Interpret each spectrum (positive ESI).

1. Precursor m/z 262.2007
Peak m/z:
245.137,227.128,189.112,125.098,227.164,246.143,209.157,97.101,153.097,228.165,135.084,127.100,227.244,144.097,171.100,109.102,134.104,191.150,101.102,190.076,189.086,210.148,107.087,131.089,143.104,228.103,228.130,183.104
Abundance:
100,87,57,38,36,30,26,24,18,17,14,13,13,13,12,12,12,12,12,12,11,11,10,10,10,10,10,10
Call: Composition C13H28NO4+; not identified further. This scan alone may not settle the call. Some main peaks are unassigned, so the spectrum may be mixed. Observed at 180 s.

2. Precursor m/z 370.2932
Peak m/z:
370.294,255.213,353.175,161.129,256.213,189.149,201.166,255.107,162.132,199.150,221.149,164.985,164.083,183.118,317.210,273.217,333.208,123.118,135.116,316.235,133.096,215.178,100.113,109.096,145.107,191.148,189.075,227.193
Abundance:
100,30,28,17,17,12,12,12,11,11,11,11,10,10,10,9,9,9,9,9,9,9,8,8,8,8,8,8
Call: Low-mass fragments fit 123.118 C9H15+, 100.113 C6H14N+. Observed at 252 s.

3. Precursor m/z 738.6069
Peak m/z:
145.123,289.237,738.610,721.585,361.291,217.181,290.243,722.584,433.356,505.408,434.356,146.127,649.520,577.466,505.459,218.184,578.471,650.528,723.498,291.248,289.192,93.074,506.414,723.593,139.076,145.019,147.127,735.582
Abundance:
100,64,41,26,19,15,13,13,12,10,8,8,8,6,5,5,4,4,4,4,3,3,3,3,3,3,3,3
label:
C8H17O2+,C16H33O4+,precursor,C40H81O10+ loss of NH3,-,C12H25O3+,-,C39H80NO10+ loss of CH4,C24H49O6+,C28H57O7+,-,-,C36H73O9+ loss of C4H11NO,C32H65O8+,-,-,-,C35H72NO9+ loss of C5H12O,-,-,-,-,-,-,-,-,-,-
Call: Ion formula probably C40H84NO10+. Observed at 495 s.
Ranked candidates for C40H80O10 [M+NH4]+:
- 0.48 1,6,11,16,21,26,31,36,41,46-decaoxacyclopentacontane, C1CCOCCCCOCCCCOCCCCOCCCCOCCCCOCCCCOCCCCOCCCCOCCCCOC1
- 0.52 not listed

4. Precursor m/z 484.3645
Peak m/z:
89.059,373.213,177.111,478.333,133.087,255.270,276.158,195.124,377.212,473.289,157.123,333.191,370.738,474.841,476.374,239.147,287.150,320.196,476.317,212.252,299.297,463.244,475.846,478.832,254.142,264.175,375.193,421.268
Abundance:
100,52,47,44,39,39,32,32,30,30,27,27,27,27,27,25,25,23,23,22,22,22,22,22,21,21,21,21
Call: Low-mass fragments fit 89.059 C4H9O2+. Observed at 447 s.

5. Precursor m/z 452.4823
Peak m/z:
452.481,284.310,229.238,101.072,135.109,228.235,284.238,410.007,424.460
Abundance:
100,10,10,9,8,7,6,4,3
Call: Ion formula probably C30H62NO+. Observed at 558 s.

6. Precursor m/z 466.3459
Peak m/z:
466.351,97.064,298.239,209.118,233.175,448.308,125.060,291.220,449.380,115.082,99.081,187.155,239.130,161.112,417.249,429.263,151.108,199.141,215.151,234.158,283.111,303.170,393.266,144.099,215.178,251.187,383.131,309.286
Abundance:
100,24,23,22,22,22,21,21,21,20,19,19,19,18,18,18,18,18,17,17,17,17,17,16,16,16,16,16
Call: Ion formula probably C24H49O8+. The selected precursor is its M+1 isotope peak. Observed at 321 s.

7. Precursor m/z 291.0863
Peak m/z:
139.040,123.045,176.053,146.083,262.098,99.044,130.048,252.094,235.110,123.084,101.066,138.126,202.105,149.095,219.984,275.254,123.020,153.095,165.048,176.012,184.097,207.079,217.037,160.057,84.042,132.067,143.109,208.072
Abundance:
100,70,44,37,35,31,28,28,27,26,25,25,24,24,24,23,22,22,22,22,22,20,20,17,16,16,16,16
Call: Ion formula probably C15H15O6+. Some main peaks are unassigned, so the spectrum may be mixed. Observed at 144 s.

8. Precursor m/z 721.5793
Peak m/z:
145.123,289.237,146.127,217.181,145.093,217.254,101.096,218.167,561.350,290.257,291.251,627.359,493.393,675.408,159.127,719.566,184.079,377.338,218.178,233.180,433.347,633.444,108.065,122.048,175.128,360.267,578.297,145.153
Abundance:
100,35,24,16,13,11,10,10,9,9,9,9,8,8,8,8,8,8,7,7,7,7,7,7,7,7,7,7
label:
C8H17O2+,C16H33O4+,-,C12H25O3+,-,-,C6H13O+,-,-,-,C16H35O4+,-,-,-,-,-,-,C25H45O2+,-,-,-,-,-,-,-,-,-,-
Call: Ion formula probably C40H81O10+. Observed at 495 s.

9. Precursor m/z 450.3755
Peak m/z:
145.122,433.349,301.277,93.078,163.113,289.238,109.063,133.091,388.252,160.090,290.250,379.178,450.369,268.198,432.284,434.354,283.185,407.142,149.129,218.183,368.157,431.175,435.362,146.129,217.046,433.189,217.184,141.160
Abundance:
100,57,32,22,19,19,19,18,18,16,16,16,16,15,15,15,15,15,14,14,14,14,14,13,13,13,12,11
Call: Precursor loses NH3 to 433.349. Low-mass fragments fit 146.129 C6H16N3O+. Observed at 378 s.

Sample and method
Source: Homo sapiens
Instrument: maXis
Study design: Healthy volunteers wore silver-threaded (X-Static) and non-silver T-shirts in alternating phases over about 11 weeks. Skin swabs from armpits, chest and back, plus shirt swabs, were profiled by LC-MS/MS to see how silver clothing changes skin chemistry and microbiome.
Sample metadata: clinical group: healthy; material: skin swab, armpit; time: Week 12; method: reverse phase C18, positive ESI, Maxis Impact II
Dataset: Lululemon clothes study
Tags: clothes, beauty
Accession: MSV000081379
